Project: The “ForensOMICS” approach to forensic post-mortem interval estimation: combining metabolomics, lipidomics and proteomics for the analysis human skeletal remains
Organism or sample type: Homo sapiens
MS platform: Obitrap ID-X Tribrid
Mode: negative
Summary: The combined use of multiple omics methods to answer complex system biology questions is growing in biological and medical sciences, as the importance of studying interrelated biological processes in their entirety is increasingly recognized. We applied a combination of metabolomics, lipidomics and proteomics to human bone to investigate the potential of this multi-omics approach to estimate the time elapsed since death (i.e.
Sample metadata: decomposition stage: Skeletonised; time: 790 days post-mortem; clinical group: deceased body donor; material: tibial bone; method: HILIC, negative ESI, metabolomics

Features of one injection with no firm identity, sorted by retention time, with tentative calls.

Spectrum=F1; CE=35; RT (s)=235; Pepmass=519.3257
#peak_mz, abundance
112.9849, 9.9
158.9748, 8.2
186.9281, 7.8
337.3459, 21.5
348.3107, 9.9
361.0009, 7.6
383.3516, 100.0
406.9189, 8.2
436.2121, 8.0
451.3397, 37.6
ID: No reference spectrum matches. Candidate ion formulas, none certain: C25H47N2O9- (score 0.14, explains 59%).

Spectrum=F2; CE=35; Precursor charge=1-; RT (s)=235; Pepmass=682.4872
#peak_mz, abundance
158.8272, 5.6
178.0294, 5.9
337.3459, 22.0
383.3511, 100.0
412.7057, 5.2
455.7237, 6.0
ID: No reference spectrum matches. Candidate ion formulas, none certain: C38H68NO9- (score 0.38, explains 71%).

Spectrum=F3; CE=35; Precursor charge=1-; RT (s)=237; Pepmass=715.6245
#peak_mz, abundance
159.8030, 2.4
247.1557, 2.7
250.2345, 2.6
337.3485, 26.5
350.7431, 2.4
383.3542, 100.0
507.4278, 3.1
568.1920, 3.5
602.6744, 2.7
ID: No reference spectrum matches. Candidate ion formulas, none certain: C46H83O5- (score 0.75, explains 63%). If C46H83O5-: main product ions: 383.3542 C24H47O3-, 337.3485 C23H45O-.

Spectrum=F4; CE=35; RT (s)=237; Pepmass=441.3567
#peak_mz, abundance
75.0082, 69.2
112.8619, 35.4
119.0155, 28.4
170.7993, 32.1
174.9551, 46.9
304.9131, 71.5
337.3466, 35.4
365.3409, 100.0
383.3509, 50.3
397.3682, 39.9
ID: Ion formula probably C26H49O5-. The spectrum may be mixed.
Fragment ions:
75.0082 C2H3O3-
337.3466 C23H45O-
365.3409 C24H45O2- loss of C2H4O3
383.3509 C24H47O3- loss of C2H2O2
397.3682 C25H49O3- loss of CO2

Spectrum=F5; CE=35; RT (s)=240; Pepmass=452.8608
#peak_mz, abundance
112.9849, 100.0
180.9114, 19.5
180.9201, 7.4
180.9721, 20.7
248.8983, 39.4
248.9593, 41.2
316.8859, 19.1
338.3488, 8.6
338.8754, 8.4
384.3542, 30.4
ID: Likely inorganic or metal-containing ion. The spectrum may be mixed.

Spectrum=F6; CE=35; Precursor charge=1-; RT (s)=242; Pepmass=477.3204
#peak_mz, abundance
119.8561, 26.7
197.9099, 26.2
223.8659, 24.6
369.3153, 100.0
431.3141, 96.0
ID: Ion formula probably C28H45O6-.
Fragment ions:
369.3153 C26H41O-
431.3141 C27H43O4- loss of CH2O2

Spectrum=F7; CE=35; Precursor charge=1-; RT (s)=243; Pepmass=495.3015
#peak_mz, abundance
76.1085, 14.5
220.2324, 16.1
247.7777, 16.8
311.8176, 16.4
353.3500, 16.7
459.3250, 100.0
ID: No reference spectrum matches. Candidate ion formulas, none certain: C32H44ClO2- (score 0.09, explains 33%). Mass differences fit HCl to 459.3250.

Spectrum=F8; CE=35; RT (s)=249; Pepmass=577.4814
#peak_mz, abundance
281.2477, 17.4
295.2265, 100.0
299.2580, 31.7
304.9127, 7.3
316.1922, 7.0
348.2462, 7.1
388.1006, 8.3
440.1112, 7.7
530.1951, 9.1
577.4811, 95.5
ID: Likely formula C36H66O5 ([M-H]-, ion C36H65O5-). Likely class: Fatty Acyls. A better scan would help confirm this.
Fragment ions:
281.2477 C18H33O2-
295.2265 C18H31O3-
299.2580 C18H35O3-
577.4811 C36H65O5- (precursor)

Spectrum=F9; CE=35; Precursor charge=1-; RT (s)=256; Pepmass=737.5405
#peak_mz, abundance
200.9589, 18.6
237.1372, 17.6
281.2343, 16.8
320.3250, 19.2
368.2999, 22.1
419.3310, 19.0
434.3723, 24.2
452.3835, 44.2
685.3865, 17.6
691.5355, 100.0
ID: Composition C40H73N4O8-; not identified further. A better scan would help confirm this.
Fragment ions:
237.1372 C16H17N2-
281.2343 C15H29N4O-
434.3723 C26H48N3O2-
691.5355 C39H71N4O6- loss of CH2O2

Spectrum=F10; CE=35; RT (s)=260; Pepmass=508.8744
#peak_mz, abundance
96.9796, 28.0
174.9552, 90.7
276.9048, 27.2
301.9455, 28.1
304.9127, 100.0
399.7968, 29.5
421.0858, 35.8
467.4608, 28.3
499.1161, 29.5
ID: Likely inorganic or metal-containing ion. The spectrum may be mixed.

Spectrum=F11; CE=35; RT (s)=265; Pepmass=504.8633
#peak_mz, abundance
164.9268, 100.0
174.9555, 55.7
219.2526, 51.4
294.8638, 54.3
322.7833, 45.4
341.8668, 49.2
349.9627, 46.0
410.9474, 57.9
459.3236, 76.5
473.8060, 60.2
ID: Likely inorganic or metal-containing ion.

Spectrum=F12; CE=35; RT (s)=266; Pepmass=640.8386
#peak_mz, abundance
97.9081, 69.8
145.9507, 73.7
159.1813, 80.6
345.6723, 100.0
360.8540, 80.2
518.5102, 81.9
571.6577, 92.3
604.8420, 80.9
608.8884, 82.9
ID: Likely inorganic or metal-containing ion. The spectrum may be mixed.

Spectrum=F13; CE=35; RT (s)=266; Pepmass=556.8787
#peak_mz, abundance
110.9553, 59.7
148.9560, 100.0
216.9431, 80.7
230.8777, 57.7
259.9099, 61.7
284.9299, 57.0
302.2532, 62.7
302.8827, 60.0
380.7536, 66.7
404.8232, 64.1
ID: Likely inorganic or metal-containing ion.

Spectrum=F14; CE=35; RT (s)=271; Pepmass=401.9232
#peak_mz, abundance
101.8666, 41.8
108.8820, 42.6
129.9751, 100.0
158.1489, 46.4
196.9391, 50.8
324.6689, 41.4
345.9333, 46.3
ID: Likely inorganic or metal-containing ion.

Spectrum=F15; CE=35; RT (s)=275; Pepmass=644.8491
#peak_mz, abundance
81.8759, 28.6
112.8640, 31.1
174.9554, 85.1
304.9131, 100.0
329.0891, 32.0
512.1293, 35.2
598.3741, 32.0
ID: Likely inorganic or metal-containing ion. The spectrum may be mixed.

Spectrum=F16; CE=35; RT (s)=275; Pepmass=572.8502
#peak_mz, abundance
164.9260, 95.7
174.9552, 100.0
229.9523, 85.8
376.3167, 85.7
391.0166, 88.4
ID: Likely inorganic or metal-containing ion.

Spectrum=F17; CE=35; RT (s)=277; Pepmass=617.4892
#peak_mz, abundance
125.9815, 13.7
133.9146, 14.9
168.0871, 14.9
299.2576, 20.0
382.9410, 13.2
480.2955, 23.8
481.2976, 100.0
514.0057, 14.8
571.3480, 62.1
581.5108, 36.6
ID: Ion formula probably C36H70ClO5-. Another ion of the same compound would help confirm this. Some main peaks are unassigned, so the spectrum may be mixed.

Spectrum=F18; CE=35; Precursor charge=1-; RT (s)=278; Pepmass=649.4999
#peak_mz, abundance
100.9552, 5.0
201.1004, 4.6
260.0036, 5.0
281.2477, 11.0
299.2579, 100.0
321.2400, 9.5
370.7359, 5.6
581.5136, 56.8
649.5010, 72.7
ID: Likely formula C36H70O5 ([M-H+HCOONa]-, ion C37H70NaO7-). Another ion of the same compound would help confirm this.
Fragment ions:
299.2579 C18H35O3-
649.5010 C37H70NaO7- (precursor)

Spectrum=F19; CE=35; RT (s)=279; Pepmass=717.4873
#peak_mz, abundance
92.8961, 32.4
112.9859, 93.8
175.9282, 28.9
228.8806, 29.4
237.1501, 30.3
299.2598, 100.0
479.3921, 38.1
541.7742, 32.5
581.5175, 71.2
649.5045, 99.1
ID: Ion formula probably C40H68F3O7-. Another ion of the same compound would help confirm this.
Fragment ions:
112.9859 C2F3O2-
299.2598 C18H35O3-

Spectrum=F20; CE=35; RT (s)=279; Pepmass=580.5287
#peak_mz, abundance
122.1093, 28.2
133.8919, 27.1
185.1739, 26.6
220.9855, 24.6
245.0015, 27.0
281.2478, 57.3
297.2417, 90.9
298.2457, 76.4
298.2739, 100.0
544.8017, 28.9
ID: Ion formula probably C36H70NO4-. Another ion of the same compound would help confirm this. The spectrum may be mixed.
Fragment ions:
281.2478 C18H33O2-
297.2417 C18H33O3-
298.2739 C18H36NO2-

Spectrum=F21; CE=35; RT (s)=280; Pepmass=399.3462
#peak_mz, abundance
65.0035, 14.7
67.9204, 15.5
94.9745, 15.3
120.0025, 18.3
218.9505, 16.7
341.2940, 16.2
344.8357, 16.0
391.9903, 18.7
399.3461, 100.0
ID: Ion formula probably C24H47O4-. A better scan would help confirm this. Some main peaks are unassigned, so the spectrum may be mixed.

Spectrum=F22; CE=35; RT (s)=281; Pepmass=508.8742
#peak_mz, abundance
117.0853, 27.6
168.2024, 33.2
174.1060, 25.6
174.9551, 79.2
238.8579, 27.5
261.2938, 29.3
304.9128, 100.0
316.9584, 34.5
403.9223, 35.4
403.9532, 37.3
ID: Likely inorganic or metal-containing ion. The spectrum may be mixed.

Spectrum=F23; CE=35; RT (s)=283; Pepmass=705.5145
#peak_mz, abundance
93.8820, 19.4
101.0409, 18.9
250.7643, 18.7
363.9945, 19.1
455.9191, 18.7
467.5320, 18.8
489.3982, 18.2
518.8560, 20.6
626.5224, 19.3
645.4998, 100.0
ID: Ion formula probably C37H74N2O8P-. A better scan would help confirm this.

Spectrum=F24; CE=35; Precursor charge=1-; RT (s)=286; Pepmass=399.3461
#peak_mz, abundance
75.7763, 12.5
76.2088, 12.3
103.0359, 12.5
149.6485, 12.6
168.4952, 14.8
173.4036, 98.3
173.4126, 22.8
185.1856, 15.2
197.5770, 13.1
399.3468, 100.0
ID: Ion formula probably C24H47O4-. A better scan would help confirm this. Some main peaks are unassigned, so the spectrum may be mixed.

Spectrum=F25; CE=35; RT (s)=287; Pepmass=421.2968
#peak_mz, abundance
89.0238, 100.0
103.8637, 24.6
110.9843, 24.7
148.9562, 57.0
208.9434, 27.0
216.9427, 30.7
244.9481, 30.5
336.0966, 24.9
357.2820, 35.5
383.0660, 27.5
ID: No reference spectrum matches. Formula: undetermined. Mass differences fit CH2O2 + H2O to 357.2820. The spectrum may be mixed.

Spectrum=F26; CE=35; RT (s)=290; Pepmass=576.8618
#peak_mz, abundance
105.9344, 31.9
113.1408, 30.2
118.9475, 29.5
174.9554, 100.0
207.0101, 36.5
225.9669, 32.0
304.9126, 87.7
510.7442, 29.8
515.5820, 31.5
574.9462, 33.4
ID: Likely inorganic or metal-containing ion.

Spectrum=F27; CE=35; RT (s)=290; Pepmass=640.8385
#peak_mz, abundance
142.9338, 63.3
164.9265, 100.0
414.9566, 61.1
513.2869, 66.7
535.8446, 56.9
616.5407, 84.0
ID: Likely inorganic or metal-containing ion. The spectrum may be mixed.

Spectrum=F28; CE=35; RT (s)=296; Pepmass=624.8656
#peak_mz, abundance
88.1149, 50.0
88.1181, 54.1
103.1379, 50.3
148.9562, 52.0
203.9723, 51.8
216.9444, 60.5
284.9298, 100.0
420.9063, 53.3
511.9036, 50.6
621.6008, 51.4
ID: Likely inorganic or metal-containing ion. The spectrum may be mixed.

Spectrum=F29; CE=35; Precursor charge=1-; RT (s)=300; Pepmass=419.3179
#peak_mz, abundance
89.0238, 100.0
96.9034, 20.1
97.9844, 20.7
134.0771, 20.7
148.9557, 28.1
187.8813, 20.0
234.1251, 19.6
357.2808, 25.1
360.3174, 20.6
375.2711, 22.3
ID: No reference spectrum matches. Candidate ion formulas, none certain: C26H43O4- (score 0.14, explains 30%).

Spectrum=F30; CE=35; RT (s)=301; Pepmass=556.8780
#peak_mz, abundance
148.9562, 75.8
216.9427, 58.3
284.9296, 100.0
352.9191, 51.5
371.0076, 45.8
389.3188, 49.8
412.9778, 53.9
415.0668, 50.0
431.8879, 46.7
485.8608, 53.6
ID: Likely inorganic or metal-containing ion.

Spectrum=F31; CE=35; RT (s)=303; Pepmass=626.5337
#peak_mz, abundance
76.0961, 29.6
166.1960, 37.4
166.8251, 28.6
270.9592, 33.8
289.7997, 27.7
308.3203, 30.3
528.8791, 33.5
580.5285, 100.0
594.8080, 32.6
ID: Ion formula probably C37H72NO6-. Some main peaks are unassigned, so the spectrum may be mixed.

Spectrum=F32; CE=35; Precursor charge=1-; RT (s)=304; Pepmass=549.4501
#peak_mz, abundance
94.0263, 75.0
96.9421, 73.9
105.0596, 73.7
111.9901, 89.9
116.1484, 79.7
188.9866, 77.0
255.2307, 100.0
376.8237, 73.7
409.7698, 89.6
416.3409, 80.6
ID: Composition C34H61O5-; not identified further. A better scan would help confirm this. Some main peaks are unassigned, so the spectrum may be mixed.

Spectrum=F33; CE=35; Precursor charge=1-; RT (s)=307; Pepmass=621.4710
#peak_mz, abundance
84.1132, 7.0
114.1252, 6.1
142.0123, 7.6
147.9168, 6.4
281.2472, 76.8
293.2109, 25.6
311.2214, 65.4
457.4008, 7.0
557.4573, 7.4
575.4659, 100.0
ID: Ion formula probably C37H65O7-.
Fragment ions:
281.2472 C18H33O2-
293.2109 C18H29O3-
311.2214 C18H31O4-
457.4008 C31H53O2-
557.4573 C36H61O4- loss of CH2O2 + H2O
575.4659 C36H63O5- loss of CH2O2

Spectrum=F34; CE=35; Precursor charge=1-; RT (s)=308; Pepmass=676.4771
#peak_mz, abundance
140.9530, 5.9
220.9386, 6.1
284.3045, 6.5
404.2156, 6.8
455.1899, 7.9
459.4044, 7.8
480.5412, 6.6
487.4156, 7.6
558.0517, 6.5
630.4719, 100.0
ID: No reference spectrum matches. Candidate ion formulas, none certain: C31H72N3O8P2- (score 0.11, explains 73%). Mass differences fit CH2O2 to 630.4719.
